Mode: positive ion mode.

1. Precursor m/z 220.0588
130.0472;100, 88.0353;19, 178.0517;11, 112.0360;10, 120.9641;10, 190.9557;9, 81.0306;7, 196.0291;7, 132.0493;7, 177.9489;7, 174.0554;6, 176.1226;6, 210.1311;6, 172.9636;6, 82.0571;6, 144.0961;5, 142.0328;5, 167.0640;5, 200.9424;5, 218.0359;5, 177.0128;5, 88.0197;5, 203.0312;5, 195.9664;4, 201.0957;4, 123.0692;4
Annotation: Tentative composition C9H11NNaO4+. Another ion of the same compound would help confirm this. Observed at 33 s.

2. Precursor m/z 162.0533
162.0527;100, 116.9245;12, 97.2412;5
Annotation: Tentative composition C9H8NO2+. A better scan would help confirm this. Observed at 118 s.

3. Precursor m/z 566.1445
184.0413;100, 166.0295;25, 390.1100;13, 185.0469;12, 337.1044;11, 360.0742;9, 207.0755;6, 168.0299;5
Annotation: Tentative composition C24H28N3O11S+. Observed at 153 s.
Peak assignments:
  m/z 168.0299 C7H6NO4+
  m/z 184.0413 C8H10NO2S+
  m/z 207.0755 C10H11N2O3+
  m/z 360.0742 C14H18NO8S+
  m/z 390.1100 C18H20N3O5S+

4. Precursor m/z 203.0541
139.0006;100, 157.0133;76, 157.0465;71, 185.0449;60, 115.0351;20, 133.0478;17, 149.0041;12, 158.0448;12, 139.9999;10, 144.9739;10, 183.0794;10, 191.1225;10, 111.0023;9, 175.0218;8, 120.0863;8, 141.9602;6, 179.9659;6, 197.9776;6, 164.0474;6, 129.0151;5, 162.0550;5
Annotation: Tentative composition C8H11O6+. A better scan would help confirm this. Observed at 154 s.
Peak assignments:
  m/z 133.0478 C5H9O4+ loss of C3H2O2
  m/z 157.0133 C6H5O5+ loss of C2H6O
  m/z 175.0218 C6H7O6+ loss of C2H4
  m/z 185.0449 C8H9O5+ loss of H2O

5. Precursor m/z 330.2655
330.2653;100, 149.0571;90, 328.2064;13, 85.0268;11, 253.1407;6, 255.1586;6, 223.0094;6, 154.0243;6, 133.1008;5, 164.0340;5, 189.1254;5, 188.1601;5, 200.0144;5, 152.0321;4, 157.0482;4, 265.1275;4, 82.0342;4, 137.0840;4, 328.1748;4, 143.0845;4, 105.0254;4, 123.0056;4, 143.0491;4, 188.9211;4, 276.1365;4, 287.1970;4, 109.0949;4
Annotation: Tentative composition C18H36NO4+. This spectrum alone may not be enough to confirm it. Observed at 162 s.

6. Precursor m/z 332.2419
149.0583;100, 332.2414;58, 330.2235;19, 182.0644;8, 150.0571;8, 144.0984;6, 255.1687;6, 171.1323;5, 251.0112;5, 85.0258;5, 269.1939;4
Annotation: Tentative composition C17H34NO5+. This spectrum alone may not be enough to confirm it. Observed at 173 s.
Peak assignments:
  m/z 149.0583 C9H9O2+
  m/z 332.2414 precursor

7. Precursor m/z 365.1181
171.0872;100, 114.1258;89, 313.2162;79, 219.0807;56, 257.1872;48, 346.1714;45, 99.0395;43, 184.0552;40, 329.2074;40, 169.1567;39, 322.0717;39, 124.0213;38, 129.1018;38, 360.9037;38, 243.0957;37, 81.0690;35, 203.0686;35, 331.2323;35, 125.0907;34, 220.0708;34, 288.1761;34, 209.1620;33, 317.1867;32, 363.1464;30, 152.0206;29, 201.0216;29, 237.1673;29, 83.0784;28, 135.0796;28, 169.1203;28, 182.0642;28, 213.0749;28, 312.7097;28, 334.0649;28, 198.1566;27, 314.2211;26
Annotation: Low-mass fragments fit 114.1258 C7H16N+. Observed at 174 s.

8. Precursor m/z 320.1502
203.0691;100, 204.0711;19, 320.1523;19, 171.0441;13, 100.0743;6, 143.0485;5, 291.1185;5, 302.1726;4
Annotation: Tentative composition C17H22NO5+. Observed at 175 s.
Peak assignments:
  m/z 100.0743 C5H10NO+
  m/z 143.0485 C10H7O+
  m/z 171.0441 C11H7O2+
  m/z 203.0691 C12H11O3+
  m/z 291.1185 C16H19O5+ loss of CH3N

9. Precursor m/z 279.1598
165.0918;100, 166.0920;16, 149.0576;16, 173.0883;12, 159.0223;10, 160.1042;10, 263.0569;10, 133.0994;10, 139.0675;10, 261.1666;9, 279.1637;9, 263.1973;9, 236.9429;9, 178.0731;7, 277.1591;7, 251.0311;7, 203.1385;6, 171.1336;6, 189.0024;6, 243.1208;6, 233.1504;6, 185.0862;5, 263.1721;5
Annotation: Tentative composition C16H23O4+. Observed at 186 s.
Peak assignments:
  m/z 133.0994 C10H13+
  m/z 149.0576 C9H9O2+
  m/z 165.0918 C10H13O2+
  m/z 233.1504 C15H21O2+ loss of CH2O2
Possible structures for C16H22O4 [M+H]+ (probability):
  alpha-Cehc, Cc1c(C)c2c(c(C)c1O)CCC(C)(CCC(=O)O)O2 0.10
  not listed 0.90

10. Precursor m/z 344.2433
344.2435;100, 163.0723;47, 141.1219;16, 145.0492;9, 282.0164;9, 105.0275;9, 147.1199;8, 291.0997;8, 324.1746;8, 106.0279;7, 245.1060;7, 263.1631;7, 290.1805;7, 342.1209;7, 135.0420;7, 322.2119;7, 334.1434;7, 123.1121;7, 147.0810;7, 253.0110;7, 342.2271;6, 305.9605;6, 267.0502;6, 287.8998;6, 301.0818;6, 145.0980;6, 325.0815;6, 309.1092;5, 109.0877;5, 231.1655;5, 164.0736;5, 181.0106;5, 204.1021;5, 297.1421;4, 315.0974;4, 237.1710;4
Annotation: Tentative composition C18H34NO5+. Another ion of the same compound would help confirm this. Observed at 192 s.

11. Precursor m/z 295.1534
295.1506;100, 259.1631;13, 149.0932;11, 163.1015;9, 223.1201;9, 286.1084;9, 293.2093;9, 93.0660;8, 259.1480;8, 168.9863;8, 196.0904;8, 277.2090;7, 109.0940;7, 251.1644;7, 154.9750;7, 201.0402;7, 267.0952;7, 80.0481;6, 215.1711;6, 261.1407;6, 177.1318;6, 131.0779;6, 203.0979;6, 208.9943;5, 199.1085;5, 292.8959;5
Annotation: Ion formula C14H24NaO5+; adduct and structure open. Another ion of the same compound would help confirm this. Observed at 197 s.

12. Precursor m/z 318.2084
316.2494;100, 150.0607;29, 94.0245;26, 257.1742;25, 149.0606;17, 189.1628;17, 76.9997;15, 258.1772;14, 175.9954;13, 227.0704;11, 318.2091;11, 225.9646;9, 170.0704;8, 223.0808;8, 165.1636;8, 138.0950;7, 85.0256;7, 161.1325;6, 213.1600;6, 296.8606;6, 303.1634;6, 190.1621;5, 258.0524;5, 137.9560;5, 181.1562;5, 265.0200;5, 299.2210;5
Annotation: Low-mass fragments fit 165.1636 C12H21+, 161.1325 C12H17+. Observed at 209 s.

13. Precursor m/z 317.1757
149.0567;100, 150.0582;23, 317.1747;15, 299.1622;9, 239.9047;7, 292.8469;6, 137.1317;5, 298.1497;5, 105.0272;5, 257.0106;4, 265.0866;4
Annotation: Tentative composition C19H25O4+. A better scan would help confirm this. Some main peaks are unassigned, so the spectrum may be mixed. Observed at 220 s.

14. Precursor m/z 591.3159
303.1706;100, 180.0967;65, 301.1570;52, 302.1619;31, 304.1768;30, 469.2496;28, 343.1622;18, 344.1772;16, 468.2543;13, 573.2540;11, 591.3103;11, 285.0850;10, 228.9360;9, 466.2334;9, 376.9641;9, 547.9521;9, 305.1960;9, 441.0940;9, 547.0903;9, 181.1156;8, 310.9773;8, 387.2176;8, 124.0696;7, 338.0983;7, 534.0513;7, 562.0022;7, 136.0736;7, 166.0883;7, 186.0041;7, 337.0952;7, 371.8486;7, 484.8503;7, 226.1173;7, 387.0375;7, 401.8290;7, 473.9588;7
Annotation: Tentative composition C33H43N4O6+. Observed at 226 s.
Peak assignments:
  m/z 180.0967 C5H14N3O4+
  m/z 181.1156 C6H17N2O4+
  m/z 186.0041 C6H4NO6+
  m/z 226.1173 C10H16N3O3+
  m/z 285.0850 C15H13N2O4+
  m/z 301.1570 C22H21O+
  m/z 302.1619 C20H20N3+
  m/z 337.0952 C17H13N4O4+
  m/z 338.0983 C19H16NO5+
  m/z 468.2543 C31H34NO3+
  m/z 469.2496 C30H33N2O3+
  m/z 591.3103 precursor

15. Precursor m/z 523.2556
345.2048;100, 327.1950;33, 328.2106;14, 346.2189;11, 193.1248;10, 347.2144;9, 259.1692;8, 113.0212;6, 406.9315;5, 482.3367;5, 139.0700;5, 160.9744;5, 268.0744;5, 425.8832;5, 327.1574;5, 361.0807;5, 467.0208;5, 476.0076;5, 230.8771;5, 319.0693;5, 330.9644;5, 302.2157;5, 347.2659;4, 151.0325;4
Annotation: Tentative composition C27H39O10+. A better scan would help confirm this. Observed at 239 s.
Peak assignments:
  m/z 113.0212 C5H5O3+
  m/z 259.1692 C17H23O2+
  m/z 327.1574 C20H23O4+
  m/z 327.1950 C21H27O3+
  m/z 345.2048 C21H29O4+

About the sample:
Source: Homo sapiens
MS platform: maXis
Material: urine
Clinical group: healthy
Dataset: DrugMetabolism
Tags: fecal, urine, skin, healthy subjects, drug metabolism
